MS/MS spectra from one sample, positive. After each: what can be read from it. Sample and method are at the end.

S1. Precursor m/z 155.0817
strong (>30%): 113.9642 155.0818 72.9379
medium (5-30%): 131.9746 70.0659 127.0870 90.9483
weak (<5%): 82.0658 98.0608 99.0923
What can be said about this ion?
Ion formula C7H11N2O2+; adduct and structure open. Much of the strong signal is not assigned to this ion. RT 35 s.

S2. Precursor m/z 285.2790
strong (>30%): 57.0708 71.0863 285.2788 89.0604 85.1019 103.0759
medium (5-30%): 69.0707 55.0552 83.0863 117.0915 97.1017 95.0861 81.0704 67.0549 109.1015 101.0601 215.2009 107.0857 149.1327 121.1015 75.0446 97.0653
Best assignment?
[M+H]+ of C18H36O2; probably stearic acid, CCCCCCCCCCCCCCCCCC(=O)O or a near isomer. Likely class: Fatty Acyls. (p = 0.82). RT 18 s.
Peak formulas, by exact mass: 285.2788 precursor; 215.2009 C13H27O2+ (C5H10 lost); 149.1327 C11H17+; 121.1015 C9H13+; 117.0915 C6H13O2+; 109.1015 C8H13+; 107.0857 C8H11+; 103.0759 C5H11O2+; 101.0601 C5H9O2+; 97.1017 C7H13+; 97.0653 C6H9O+; 95.0861 C7H11+; 85.1019 C6H13+; 83.0863 C6H11+; 81.0704 C6H9+; 75.0446 C3H7O2+; 71.0863 C5H11+; 69.0707 C5H9+; 67.0549 C5H7+; 57.0708 C4H9+; 55.0552 C4H7+
Candidates for C18H36O2 [M+H]+, with the chance of each: stearic acid, CCCCCCCCCCCCCCCCCC(=O)O 26%; ethyl hexadecanoate, CCCCCCCCCCCCCCCC(=O)OCC 6%; none of these 68%

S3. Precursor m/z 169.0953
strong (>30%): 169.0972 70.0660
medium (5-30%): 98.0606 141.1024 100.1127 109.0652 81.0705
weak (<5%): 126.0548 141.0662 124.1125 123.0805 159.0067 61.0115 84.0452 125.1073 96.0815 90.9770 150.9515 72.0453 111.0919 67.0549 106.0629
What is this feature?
C8H13N2O2+; most likely C8H12N2O2 as [M+H]+. No structure assigned. (p = 0.89). RT 35 s.
Peak formulas, by exact mass: 169.0972 precursor; 141.1024 C7H13N2O+ (CO lost); 141.0662 C6H9N2O2+ (C2H4 lost); 126.0548 C6H8NO2+ (C2H5N lost); 125.1073 C7H13N2+ (CO2 lost); 111.0919 C6H11N2+ (C2H2O2 lost); 109.0652 C7H9O+ (CH4N2O lost); 98.0606 C5H8NO+ (C3H5NO lost); 96.0815 C6H10N+ (C2H3NO2 lost); 84.0452 C4H6NO+ (C4H7NO lost); 81.0705 C6H9+ (C2H4N2O2 lost); 72.0453 C3H6NO+ (C5H7NO lost); 70.0660 C4H8N+ (C4H5NO2 lost)
Candidates for C8H12N2O2 [M+H]+, with the chance of each: Cyclo(-Ala-Pro), CC1N=C(O)C2CCCN2C1=O 22%; none of these 78%

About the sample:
Source: Bacteroides vulgatus
Instrument: Q Exactive
Preparation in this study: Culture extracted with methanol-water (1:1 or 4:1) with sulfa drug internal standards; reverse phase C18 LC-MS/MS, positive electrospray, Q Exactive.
Strain: ATCC 8482
Treatment: chemical mixture added
Time: 24 h
Method: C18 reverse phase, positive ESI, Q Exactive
Extract: methanol-water 4:1
Dataset: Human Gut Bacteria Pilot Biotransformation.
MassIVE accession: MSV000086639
